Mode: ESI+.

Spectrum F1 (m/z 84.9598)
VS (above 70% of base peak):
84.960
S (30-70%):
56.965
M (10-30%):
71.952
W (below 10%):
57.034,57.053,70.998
Reads as inorganic or metal-containing ion. Retention time: 11.5 min. CE 30.

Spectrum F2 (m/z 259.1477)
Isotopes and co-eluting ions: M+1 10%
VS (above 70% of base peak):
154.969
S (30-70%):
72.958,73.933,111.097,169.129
Reads as inorganic or metal-containing ion. This scan alone may not settle the call. Retention time: 11.5 min. CE 30.

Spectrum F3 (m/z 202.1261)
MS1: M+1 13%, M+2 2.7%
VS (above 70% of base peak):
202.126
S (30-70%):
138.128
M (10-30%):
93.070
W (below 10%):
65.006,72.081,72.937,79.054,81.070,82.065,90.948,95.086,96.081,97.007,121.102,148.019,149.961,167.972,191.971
[M+H]+ of C10H19NOS, probably 9-methanesulfinylnonanenitrile, C[S+]([O-])CCCCCCCCC#N. Retention time: 11.5 min. CE 30.
Assigned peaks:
  65.006: CH5OS+
  72.081: C4H10N+
  79.054: C6H7+
  81.070: C6H9+
  82.065: C5H8N+ from *CCCCC#N
  93.070: C7H9+
  95.086: C7H11+
  96.081: C6H10N+ from *CCCCCC#N
  121.102: C9H13+
  138.128: C9H16N+ from *CCCCCCCCC#N
  202.126: C10H20NOS+ precursor
Chance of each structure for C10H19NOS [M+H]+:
  9-methanesulfinylnonanenitrile, C[S+]([O-])CCCCCCCCC#N, p=82%
  something else, p=18%

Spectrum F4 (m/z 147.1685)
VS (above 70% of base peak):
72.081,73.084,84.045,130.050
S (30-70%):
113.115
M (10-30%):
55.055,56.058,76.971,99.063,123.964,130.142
Ion formula C7H20N3+; adduct and structure open. What was isolated is the M+1 isotope of that ion. The spectrum may be mixed. Retention time: 11.5 min. CE 30.

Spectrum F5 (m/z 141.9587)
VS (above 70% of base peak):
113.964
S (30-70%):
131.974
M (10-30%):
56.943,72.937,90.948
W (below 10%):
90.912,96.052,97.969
Reads as inorganic or metal-containing ion. Retention time: 11.5 min. CE 30.

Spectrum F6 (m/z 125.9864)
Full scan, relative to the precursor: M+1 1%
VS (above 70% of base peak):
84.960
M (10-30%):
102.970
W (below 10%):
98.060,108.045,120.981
Probably not a sample metabolite as such: calcium adduct ion, CaC3H4NO2+. Retention time: 11.5 min. CE 30.

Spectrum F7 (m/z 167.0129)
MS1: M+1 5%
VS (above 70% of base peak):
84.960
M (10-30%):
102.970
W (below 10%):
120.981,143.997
Probably not a sample metabolite as such: calcium adduct ion, CaC5H7N2O2+. Retention time: 11.5 min. CE 30.

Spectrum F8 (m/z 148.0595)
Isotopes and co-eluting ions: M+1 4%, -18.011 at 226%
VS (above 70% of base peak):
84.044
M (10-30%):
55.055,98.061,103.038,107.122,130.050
Mass differences fit CH3NO to 103.038, CH2O2 + H2O to 84.044. Low-mass fragments fit 130.050 C5H8NO3+, 84.044 C4H6NO+. Often a marker: 84.044 (glutamate or glutamine fragment); isomers are possible. Retention time: 11.5 min. CE 30.

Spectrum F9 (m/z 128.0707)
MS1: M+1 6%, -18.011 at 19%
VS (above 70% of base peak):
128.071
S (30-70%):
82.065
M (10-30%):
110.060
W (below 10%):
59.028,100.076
C6H10NO2+; most likely C6H9NO2 as [M+H]+. No structure assigned. Retention time: 11.5 min. CE 30.
Assigned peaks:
  82.065: C5H8N+
  100.076: C5H10NO+
  110.060: C6H8NO+
  128.071: C6H10NO2+ precursor

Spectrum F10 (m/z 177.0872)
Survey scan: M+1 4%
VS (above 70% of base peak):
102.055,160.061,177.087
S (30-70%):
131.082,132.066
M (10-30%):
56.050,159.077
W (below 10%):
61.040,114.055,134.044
[M+H]+ of C6H12N2O4, probably 2-[2-aminoethyl(carboxymethyl)amino]acetic acid, NCCN(CC(=O)O)CC(=O)O. Class: Carboxylic acids and derivatives. Retention time: 11.6 min. CE 30.
Assigned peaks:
  56.050: C3H6N+
  102.055: C4H8NO2+
  114.055: C5H8NO2+
  131.082: C5H11N2O2+
  132.066: C5H10NO3+
  134.044: C4H8NO4+
  159.077: C6H11N2O3+
  160.061: C6H10NO4+
  177.087: C6H13N2O4+ precursor
Chance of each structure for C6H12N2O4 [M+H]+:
  2-[2-aminoethyl(carboxymethyl)amino]acetic acid, NCCN(CC(=O)O)CC(=O)O, p=71%
  Ethylenediaminediacetic acid, O=C(O)CNCCNCC(=O)O, p=4%
  something else, p=25%

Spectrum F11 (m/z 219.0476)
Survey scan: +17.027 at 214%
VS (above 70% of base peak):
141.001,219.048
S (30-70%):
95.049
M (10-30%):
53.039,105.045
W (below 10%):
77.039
[M+H]+ of C12H10O2S, probably Diphenylsulfone, O=S(=O)(c1ccccc1)c1ccccc1. Class: Benzene and substituted derivatives. Retention time: 11.6 min. CE 30.
Assigned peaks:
  53.039: C4H5+
  77.039: C6H5+ phenyl
  95.049: C6H7O+
  141.001: C6H5O2S+ from *S(=O)(=O)c1ccccc1
  219.048: C12H11O2S+ precursor
Chance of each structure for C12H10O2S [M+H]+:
  Diphenylsulfone, O=S(=O)(c1ccccc1)c1ccccc1, p=90%
  something else, p=10%

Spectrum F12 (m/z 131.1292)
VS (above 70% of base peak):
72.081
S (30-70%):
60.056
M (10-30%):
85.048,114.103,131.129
[M+H]+ of C5H14N4; probably Agmatine, N=C(N)NCCCCN or a near isomer. Class: Organonitrogen compounds. Retention time: 11.6 min. CE 30.
Assigned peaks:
  72.081: C4H10N+
  114.103: C5H12N3+
  131.129: C5H15N4+ precursor
Chance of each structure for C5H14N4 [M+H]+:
  Agmatine, N=C(N)NCCCCN, p=47%
  something else, p=53%

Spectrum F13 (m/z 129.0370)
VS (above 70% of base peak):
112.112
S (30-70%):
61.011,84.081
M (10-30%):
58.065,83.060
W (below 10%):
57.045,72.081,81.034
Low-mass fragments fit 83.060 C4H7N2+. The spectrum may be mixed. Retention time: 11.6 min. CE 30.

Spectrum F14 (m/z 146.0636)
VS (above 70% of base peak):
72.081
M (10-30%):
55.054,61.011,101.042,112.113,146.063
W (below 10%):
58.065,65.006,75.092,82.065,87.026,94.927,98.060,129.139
C6H12NOS+; most likely C6H11NOS as [M+H]+. No structure assigned. Class: Sulfoxides. The spectrum may be mixed. Retention time: 11.6 min. CE 30.
Assigned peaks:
  55.054: C4H7+
  58.065: C3H8N+
  61.011: C2H5S+
  72.081: C4H10N+
  82.065: C5H8N+
  87.026: C4H7S+
  98.060: C5H8NO+
  101.042: C5H9S+
  146.063: C6H12NOS+ precursor
Chance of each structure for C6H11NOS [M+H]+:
  5-methylsulfinylpentyl nitrile, C[S+]([O-])CCCCC#N, p=53%
  something else, p=47%

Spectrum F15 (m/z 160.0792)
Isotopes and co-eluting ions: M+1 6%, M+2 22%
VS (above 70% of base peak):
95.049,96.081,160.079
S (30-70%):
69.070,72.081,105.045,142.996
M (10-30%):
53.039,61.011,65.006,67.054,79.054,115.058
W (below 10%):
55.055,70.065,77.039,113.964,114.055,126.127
[M+H]+ of C7H13NOS; best candidate, uncertain: 6-methylsulfinylhexanenitrile, C[S+]([O-])CCCCCC#N. Retention time: 11.6 min. CE 30.
Assigned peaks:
  53.039: C4H5+
  55.055: C4H7+
  61.011: C2H5S+
  65.006: CH5OS+
  67.054: C5H7+
  69.070: C5H9+
  70.065: C4H8N+
  72.081: C4H10N+
  77.039: C6H5+
  79.054: C6H7+
  95.049: C6H7O+
  96.081: C6H10N+
  115.058: C6H11S+
  160.079: C7H14NOS+ precursor
Chance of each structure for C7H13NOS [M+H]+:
  6-methylsulfinylhexanenitrile, C[S+]([O-])CCCCCC#N, p=51%
  6-(methylthio)hexanenitrile oxide, CSCCCCCC#[N+][O-], p=7%
  something else, p=42%

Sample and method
Organism or sample type: Arabidopsis thaliana
MS platform: Thermo Q Exactive HF hybrid Orbitrap
Method: HILIC amide, positive mode
Material: plant tissue
Data set: Arabidopsis Nit1 knockout metabolomics
Accession: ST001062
